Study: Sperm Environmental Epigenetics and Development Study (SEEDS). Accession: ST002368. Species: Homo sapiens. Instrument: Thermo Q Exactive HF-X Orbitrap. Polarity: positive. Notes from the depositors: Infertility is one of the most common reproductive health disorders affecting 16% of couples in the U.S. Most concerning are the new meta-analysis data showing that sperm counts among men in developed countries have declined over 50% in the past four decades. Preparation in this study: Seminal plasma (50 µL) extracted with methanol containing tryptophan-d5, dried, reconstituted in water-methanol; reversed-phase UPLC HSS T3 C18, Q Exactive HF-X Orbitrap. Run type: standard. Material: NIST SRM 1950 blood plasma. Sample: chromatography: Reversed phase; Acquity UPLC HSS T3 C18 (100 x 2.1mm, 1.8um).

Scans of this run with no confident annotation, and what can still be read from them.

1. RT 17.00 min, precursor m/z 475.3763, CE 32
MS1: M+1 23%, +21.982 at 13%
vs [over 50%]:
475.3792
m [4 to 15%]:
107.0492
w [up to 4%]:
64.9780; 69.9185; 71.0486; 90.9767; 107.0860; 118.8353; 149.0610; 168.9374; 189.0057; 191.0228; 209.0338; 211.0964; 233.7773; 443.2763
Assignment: Fragments with one fitting formula: 107.0860 C8H11+, 107.0492 C7H7O+.

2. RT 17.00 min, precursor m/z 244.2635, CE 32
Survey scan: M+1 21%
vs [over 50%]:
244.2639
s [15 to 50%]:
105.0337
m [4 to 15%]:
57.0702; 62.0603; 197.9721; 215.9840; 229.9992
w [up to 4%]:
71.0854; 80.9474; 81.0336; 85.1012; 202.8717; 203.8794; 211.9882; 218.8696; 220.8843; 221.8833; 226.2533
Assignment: C15H34NO+; most likely C15H33NO as [M+H]+. No structure assigned.

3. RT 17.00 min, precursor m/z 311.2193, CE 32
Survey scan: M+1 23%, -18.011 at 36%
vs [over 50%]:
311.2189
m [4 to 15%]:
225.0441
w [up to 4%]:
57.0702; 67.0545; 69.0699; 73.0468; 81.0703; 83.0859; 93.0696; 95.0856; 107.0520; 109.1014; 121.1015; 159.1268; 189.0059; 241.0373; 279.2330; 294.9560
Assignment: Ion formula probably C16H32NaO4+. This scan alone may not settle the call.
